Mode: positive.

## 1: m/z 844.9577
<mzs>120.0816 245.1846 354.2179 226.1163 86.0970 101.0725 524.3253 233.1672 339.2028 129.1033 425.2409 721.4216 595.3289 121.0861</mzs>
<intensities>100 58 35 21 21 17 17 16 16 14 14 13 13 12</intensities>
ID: Low-mass fragments fit 129.1033 C6H13N2O+, 120.0816 C8H10N+, 86.0970 C5H12N+. Possible markers: 120.0816 (phenylalanine immonium), 86.0970 (leucine or isoleucine immonium). tR 4.5 min.

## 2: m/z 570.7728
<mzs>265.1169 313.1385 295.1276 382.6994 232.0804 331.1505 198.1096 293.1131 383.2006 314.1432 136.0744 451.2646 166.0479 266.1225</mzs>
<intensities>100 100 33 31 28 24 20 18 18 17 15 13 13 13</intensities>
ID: Unknown. tR 3.6 min.

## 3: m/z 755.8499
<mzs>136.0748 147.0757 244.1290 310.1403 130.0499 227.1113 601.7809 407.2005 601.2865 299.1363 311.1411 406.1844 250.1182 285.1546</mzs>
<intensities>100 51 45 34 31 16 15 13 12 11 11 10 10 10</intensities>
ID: Low-mass fragments fit 147.0757 C5H11N2O3+, 130.0499 C5H8NO3+. tR 3.8 min.

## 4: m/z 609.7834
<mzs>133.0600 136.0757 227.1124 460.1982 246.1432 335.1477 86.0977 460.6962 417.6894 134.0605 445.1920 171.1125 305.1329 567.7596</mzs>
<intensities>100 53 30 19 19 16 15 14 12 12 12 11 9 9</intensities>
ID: Unassigned. tR 3.4 min.

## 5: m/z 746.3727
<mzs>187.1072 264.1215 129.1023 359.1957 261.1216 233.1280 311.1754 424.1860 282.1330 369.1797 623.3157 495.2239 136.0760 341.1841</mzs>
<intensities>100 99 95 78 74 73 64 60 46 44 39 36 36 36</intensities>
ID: Candidate ion formulas, none certain: C34H56N3O15+, score 0.08. Low-mass fragments fit 136.0760 C8H10NO+. Possible markers: 136.0760 (tyrosine immonium). tR 4.0 min.

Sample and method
Source given for the study: food metagenome
Acquired on: maXis
This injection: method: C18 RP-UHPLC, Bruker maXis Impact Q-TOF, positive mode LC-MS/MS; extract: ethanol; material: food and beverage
Project: Global Foodomics dataset 3500
